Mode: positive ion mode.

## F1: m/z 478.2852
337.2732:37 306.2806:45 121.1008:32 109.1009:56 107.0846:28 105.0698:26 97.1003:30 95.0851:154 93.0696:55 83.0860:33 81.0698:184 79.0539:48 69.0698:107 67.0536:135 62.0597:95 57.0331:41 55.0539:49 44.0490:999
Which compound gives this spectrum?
Fragments with one fitting formula: 109.1009 C8H13+, 95.0851 C7H11+, 93.0696 C7H9+, 81.0698 C6H9+, 69.0698 C5H9+, 67.0536 C5H7+, 62.0597 C2H8NO+, 44.0490 C2H6N+. Elutes at 409 s.

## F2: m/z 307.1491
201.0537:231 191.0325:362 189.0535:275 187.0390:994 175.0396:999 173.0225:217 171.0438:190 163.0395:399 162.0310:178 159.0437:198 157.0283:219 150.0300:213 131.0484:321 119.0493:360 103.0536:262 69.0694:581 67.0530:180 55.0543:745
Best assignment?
Fragments with one fitting formula: 103.0536 C8H7+, 69.0694 C5H9+, 55.0543 C4H7+. Elutes at 409 s.

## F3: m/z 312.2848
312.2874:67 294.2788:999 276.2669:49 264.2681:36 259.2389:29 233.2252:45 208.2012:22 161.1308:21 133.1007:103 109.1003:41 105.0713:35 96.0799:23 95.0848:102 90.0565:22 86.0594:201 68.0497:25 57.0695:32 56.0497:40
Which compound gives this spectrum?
Fragments with one fitting formula: 95.0848 C7H11+, 86.0594 C4H8NO+. Elutes at 409 s.

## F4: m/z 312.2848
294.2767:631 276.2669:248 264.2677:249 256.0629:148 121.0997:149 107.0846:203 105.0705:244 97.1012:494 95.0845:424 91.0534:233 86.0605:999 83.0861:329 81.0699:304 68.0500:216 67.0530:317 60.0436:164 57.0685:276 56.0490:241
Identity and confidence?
Fragments with one fitting formula: 105.0705 C8H9+, 97.1012 C7H13+, 91.0534 C7H7+, 86.0605 C4H8NO+, 83.0861 C6H11+, 81.0699 C6H9+, 68.0500 C4H6N+, 60.0436 C2H6NO+, 56.0490 C3H6N+. Elutes at 409 s.

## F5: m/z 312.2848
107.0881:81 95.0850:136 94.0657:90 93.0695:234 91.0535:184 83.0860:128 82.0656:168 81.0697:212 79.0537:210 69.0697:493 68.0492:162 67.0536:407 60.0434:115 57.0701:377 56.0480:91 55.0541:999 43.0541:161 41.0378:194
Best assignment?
Fragments with one fitting formula: 95.0850 C7H11+, 94.0657 C6H8N+, 93.0695 C7H9+, 91.0535 C7H7+, 83.0860 C6H11+, 82.0656 C5H8N+, 81.0697 C6H9+, 79.0537 C6H7+, 69.0697 C5H9+, 68.0492 C4H6N+, 67.0536 C5H7+, 60.0434 C2H6NO+, 57.0701 C4H9+, 55.0541 C4H7+, 43.0541 C3H7+, 41.0378 C3H5+. Elutes at 409 s.

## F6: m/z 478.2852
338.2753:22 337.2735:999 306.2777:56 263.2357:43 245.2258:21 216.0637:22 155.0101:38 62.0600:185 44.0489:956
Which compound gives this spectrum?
Fragments with one fitting formula: 62.0600 C2H8NO+, 44.0489 C2H6N+. Elutes at 410 s.

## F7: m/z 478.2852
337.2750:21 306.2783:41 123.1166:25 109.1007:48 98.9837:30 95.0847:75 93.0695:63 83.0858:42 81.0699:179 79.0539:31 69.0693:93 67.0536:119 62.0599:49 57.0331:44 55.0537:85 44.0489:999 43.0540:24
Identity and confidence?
Fragments with one fitting formula: 95.0847 C7H11+, 93.0695 C7H9+, 81.0699 C6H9+, 69.0693 C5H9+, 67.0536 C5H7+, 55.0537 C4H7+, 44.0489 C2H6N+. Elutes at 410 s.

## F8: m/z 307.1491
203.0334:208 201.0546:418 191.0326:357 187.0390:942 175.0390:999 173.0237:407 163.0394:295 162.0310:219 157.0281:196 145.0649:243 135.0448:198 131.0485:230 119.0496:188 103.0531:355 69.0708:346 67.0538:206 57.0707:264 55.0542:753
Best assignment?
Fragments with one fitting formula: 69.0708 C5H9+, 67.0538 C5H7+, 57.0707 C4H9+, 55.0542 C4H7+. Elutes at 410 s.

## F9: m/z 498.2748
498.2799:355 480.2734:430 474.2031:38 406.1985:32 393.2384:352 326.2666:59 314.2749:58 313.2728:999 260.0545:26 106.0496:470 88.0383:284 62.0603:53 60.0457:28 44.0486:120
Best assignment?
Fragments with one fitting formula: 106.0496 C3H8NO3+, 88.0383 C3H6NO2+, 62.0603 C2H8NO+, 44.0486 C2H6N+. Elutes at 410 s.

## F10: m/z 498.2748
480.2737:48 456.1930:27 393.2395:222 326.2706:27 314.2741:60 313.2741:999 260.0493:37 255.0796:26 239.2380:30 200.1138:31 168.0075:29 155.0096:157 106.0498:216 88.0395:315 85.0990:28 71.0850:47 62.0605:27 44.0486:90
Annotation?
Fragments with one fitting formula: 106.0498 C3H8NO3+, 88.0395 C3H6NO2+, 44.0486 C2H6N+. Elutes at 410 s.

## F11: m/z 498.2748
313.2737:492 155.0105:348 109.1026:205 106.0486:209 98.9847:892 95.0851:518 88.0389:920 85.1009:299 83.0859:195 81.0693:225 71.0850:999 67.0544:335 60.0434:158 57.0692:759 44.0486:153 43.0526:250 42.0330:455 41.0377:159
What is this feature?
Fragments with one fitting formula: 106.0486 C3H8NO3+, 95.0851 C7H11+, 88.0389 C3H6NO2+, 85.1009 C6H13+, 83.0859 C6H11+, 81.0693 C6H9+, 71.0850 C5H11+, 67.0544 C5H7+, 60.0434 C2H6NO+, 57.0692 C4H9+, 44.0486 C2H6N+, 42.0330 C2H4N+, 41.0377 C3H5+. Elutes at 411 s.

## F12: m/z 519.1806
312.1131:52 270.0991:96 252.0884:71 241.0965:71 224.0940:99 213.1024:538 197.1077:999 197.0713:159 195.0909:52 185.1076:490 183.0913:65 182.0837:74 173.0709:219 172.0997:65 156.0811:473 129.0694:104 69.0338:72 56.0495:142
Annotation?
Fragments with one fitting formula: 156.0811 C11H10N+, 129.0694 C10H9+, 69.0338 C4H5O+, 56.0495 C3H6N+. Candidate ion formulas, none certain: C21H31N2O13+ 0.10. Elutes at 411 s.

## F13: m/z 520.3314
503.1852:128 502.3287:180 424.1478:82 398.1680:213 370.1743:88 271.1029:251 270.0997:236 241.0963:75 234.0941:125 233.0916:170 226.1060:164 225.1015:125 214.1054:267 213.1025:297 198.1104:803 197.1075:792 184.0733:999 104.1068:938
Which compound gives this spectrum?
Fragments with one fitting formula: 104.1068 C5H14NO+. Elutes at 411 s.

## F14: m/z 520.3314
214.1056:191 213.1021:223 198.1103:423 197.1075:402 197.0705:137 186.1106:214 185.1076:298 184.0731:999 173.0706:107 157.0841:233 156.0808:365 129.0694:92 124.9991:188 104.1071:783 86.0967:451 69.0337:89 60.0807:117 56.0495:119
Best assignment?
Fragments with one fitting formula: 156.0808 C11H10N+, 129.0694 C10H9+, 104.1071 C5H14NO+, 86.0967 C5H12N+, 69.0337 C4H5O+, 60.0807 C3H10N+, 56.0495 C3H6N+. Elutes at 411 s.

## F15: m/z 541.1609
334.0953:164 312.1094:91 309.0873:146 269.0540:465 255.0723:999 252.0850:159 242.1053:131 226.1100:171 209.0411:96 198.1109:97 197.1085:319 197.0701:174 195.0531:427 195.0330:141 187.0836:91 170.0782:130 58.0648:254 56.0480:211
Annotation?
Fragments with one fitting formula: 58.0648 C3H8N+. Elutes at 413 s.

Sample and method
Organism: Penicillium atrosanguineum
Instrument: 6545 Q-TOF LC/MS
Preparation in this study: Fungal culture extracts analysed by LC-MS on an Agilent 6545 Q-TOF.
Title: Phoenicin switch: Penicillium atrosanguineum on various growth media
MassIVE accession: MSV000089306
